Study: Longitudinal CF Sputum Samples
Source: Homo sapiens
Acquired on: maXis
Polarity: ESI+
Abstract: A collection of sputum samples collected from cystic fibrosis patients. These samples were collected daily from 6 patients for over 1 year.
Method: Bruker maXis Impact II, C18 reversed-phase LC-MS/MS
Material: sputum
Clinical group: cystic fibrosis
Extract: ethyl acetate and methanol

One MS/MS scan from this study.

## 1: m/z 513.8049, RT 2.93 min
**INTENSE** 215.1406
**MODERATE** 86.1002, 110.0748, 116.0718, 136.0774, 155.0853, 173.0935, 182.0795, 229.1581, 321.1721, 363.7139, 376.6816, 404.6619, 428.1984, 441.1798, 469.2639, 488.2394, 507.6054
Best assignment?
Small ions: 155.0853 C12H11+, 116.0718 C5H10NO2+. Formula: undetermined. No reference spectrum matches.
